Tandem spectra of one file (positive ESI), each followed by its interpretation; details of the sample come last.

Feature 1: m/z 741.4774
[89.0598,100] C4H9O2+
[644.4949,58]
[133.0860,53] C6H13O3+
[627.4689,33]
[85.1013,16] C6H13+
[177.1123,14] C8H17O4+
[117.0911,8] C6H13O2+
[87.0442,8] C4H7O2+
[257.2473,7] C16H33O2+
[301.2738,5] C18H37O3+
[221.1381,4]
[97.1013,3]
[99.1166,3]
Annotation: Tentative composition C32H73N2O14S+. Another ion of the same compound would help confirm this. RT 606 s.

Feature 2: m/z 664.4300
[89.0598,100] C4H9O2+
[584.4730,93]
[133.0862,66] C6H13O3+
[177.1125,24] C8H17O4+
[539.4139,24]
[567.4476,21] C30H63O9+
[85.1013,14] C6H13+
[87.0443,10] C4H7O2+
[371.2268,7]
[97.1016,7] C7H13+
[257.2474,6] C16H33O2+
[117.0912,6] C6H13O2+
[283.1746,5] C12H27O7+
[368.6854,4]
[360.8435,4]
[285.2758,4]
[111.1173,4] C8H15+
[508.1203,4]
[180.9788,4]
[83.0860,4]
[159.9440,4]
[98.9643,3]
[162.9279,3]
Annotation: [M+NH4]+ of C30H62O12S; a weak lead is CCCCCCCCCCCCCCOCCOCCOCCOCCOCCOCCOCCOCCOS(=O)(=O)O or something close to it. RT 602 s.
Possible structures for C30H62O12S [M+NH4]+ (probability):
  CCCCCCCCCCCCCCOCCOCCOCCOCCOCCOCCOCCOCCOS(=O)(=O)O (0.44)
  other (0.56)

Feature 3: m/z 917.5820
[89.0599,100] C4H9O2+
[133.0860,47] C6H13O3+
[820.6003,22]
[85.1014,15] C6H13+
[87.0442,14] C4H7O2+
[117.0910,11] C6H13O2+
[177.1120,11] C8H17O4+
[803.5709,6]
[257.2477,4]
[131.0703,3]
[97.1014,3]
Annotation: Tentative composition C40H89N2O18S+. Another ion of the same compound would help confirm this. RT 613 s.

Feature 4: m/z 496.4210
[89.0599,100]
[133.0859,65]
[451.3626,49] C24H51O7+
[496.4225,37] precursor
[283.1754,33] C12H27O7+
[177.1122,23]
[257.2481,15] C16H33O2+
[85.1014,15] C6H13+
[197.1906,10] C13H25O+
[97.1015,7] C7H13+
[87.0445,6] C4H7O2+
[371.1648,6]
[101.0594,6] C5H9O2+
[301.2754,4]
[109.1015,4]
[416.3062,4]
[239.1496,4]
[407.3392,4]
[221.1395,3]
[382.3326,3]
[117.0909,3]
[240.2948,3]
[113.0965,3]
[376.8815,3]
Annotation: [M+NH4]+ of C26H54O7; a weak lead is 3,6,9,12,15,18-Hexaoxadotriacontan-1-ol, CCCCCCCCCCCCCCOCCOCCOCCOCCOCCOCCO or something close to it. RT 591 s.
Possible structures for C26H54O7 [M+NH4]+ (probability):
  3,6,9,12,15,18-Hexaoxadotriacontan-1-ol, CCCCCCCCCCCCCCOCCOCCOCCOCCOCCOCCO (0.59)
  other (0.41)

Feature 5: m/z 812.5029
[89.0598,100] C4H9O2+
[133.0860,50] C6H13O3+
[85.1013,15] C6H13+
[177.1122,13] C8H17O4+
[732.5477,13]
[87.0442,11] C4H7O2+
[117.0911,10] C6H13O2+
[715.5214,8] C36H75O13+
[257.2479,7] C16H33O2+
[301.2736,4] C18H37O3+
[97.1013,4]
[131.0705,3]
Annotation: [M+NH4]+ of C36H74O16S; a weak lead is CCCCCCCCCCCCOCCOCCOCCOCCOCCOCCOCCOCCOCCOCCOCCOCCOS(=O)(=O)O or something close to it. RT 611 s.
Possible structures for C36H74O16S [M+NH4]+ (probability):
  CCCCCCCCCCCCOCCOCCOCCOCCOCCOCCOCCOCCOCCOCCOCCOCCOS(=O)(=O)O (0.55)
  other (0.45)

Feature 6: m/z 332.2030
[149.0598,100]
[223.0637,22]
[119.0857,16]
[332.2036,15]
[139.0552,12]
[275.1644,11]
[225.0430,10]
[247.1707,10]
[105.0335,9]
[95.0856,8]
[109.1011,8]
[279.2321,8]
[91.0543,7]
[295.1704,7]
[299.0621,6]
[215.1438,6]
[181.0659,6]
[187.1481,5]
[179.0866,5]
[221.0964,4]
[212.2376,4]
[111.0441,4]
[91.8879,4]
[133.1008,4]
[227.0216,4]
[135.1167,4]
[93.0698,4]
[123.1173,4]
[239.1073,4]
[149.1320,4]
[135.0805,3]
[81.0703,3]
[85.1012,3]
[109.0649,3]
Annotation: Low-mass fragments fit 119.0857 C9H11+, 109.1011 C8H13+, 95.0856 C7H11+, 91.0543 C7H7+. RT 602 s.

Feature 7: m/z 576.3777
[496.4215,100]
[451.3634,67] C24H51O7+
[89.0598,58] C4H9O2+
[133.0861,37] C6H13O3+
[283.1755,16] C12H27O7+
[177.1125,13] C8H17O4+
[257.2482,9] C16H33O2+
[85.1013,7] C6H13+
[479.3960,6] C26H55O7+
[456.3366,5]
[301.2744,4] C18H37O3+
Annotation: C26H58NO10S+; most likely C26H54O10S as [M+NH4]+. No structure assigned. Likely class: Organic sulfuric acids and derivatives. A better scan would help confirm this. RT 592 s.
Possible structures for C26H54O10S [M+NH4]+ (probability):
  CCCCCCCCCCCCCCOCCOCCOCCOCCOCCOCCOS(=O)(=O)O (0.43)
  other (0.57)

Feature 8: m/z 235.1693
[235.1692,100] precursor
[179.1068,18] C11H15O2+
[124.0872,12]
[148.0874,6] C10H12O+•
[152.0817,4]
[176.1435,4]
[166.0973,3]
[207.1242,2]
[165.1134,2]
[91.8892,1]
[123.0447,1] C7H7O2+
[107.0851,1] C8H11+
[202.9142,1]
[134.8348,1]
[137.0962,1] C9H13O+
[99.9058,1]
[202.8928,1]
[111.0466,1]
Annotation: C15H23O2+; most likely C15H22O2 as [M+H]+. No structure assigned. RT 623 s.
Possible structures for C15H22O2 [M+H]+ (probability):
  3,5-Ditert-butyl-4-hydroxybenzaldehyde, CC(C)(C)c1cc(C=O)cc(C(C)(C)C)c1O (0.13)
  other (0.87)

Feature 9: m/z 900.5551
[89.0598,100] C4H9O2+
[133.0860,49] C6H13O3+
[87.0442,16] C4H7O2+
[85.1013,13] C6H13+
[117.0911,11] C6H13O2+
[177.1124,11] C8H17O4+
[820.5970,9]
[257.2478,6] C16H33O2+
[131.0704,4] C6H11O3+
[301.2746,4] C18H37O3+
[803.5695,4]
[97.1012,4]
Annotation: [M+NH4]+ of C40H82O18S; a weak lead is CCCCCCCCCCCCOCCOCCOCCOCCOCCOCCOCCOCCOCCOCCOCCOCCOCCOCCOS(=O)(=O)O or something close to it. RT 612 s.
Possible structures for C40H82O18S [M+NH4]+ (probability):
  CCCCCCCCCCCCOCCOCCOCCOCCOCCOCCOCCOCCOCCOCCOCCOCCOCCOCCOS(=O)(=O)O (0.53)
  other (0.47)

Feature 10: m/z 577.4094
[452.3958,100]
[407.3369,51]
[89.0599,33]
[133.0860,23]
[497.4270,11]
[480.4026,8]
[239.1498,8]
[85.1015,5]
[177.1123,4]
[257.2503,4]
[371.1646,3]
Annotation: Low-mass fragments fit 133.0860 C6H13O3+, 89.0599 C4H9O2+, 85.1015 C6H13+. RT 589 s.

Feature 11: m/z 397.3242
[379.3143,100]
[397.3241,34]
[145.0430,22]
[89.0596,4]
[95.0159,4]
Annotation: Neutral losses: H2O to 379.3143. Candidate ion formulas, none certain: C23H45N2OS+ (62% of fragment height). RT 605 s.

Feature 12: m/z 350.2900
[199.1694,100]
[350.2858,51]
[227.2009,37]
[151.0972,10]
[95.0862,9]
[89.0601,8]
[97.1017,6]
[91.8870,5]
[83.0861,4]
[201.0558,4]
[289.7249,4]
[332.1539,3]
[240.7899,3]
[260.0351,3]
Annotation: Low-mass fragments fit 97.1017 C7H13+, 89.0601 C4H9O2+. RT 595 s.

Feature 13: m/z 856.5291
[89.0598,100] C4H9O2+
[133.0860,50] C6H13O3+
[85.1013,15] C6H13+
[87.0442,14] C4H7O2+
[177.1123,12] C8H17O4+
[776.5735,11]
[117.0911,11] C6H13O2+
[257.2475,6] C16H33O2+
[759.5465,5] C38H79O14+
[97.1013,4] C7H13+
[301.2732,3]
Annotation: [M+NH4]+ of C38H78O17S; a weak lead is CCCCCCCCCCCCOCCOCCOCCOCCOCCOCCOCCOCCOCCOCCOCCOCCOCCOS(=O)(=O)O or something close to it. RT 612 s.
Possible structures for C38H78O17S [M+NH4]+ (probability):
  CCCCCCCCCCCCOCCOCCOCCOCCOCCOCCOCCOCCOCCOCCOCCOCCOCCOS(=O)(=O)O (0.53)
  other (0.47)

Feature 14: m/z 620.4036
[540.4476,100]
[89.0599,74] C4H9O2+
[133.0861,53] C6H13O3+
[495.3900,38] C26H55O8+
[177.1124,17] C8H17O4+
[327.2008,13] C14H31O8+
[523.4208,13] C28H59O8+
[85.1014,12] C6H13+
[500.3604,8]
[257.2479,7] C16H33O2+
[283.1759,5] C12H27O7+
[97.1012,4] C7H13+
[117.0912,4] C6H13O2+
[301.2740,4] C18H37O3+
[111.1169,4]
[285.2779,4]
[87.0442,3]
Annotation: Composition C28H62NO11S+; not identified further. A better scan would help confirm this. RT 597 s.

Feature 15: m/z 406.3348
[325.2565,100] C20H37OS+
[343.2665,82] C20H39O2S+
[95.0160,46] C2H7O2S+
[95.0856,24] C7H11+
[81.0702,15] C6H9+
[109.1012,13] C8H13+
[77.0056,12] C2H5OS+
[97.1013,10] C7H13+
[279.2316,9]
[123.1171,8] C9H15+
[83.0856,6] C6H11+
[283.2634,6] C18H35O2+
[307.2460,5] C20H35S+
[120.0530,4]
[295.8208,4]
[338.9587,3]
[78.8993,3]
[145.0299,3]
Annotation: Tentative composition C22H48NO3S+. RT 591 s.

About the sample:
MS platform: Q Exactive
Run details: a blank or control run
Study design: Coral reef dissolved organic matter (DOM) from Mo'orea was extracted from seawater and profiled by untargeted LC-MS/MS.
Method: Q Exactive LC-MS/MS, PPL extract
Study: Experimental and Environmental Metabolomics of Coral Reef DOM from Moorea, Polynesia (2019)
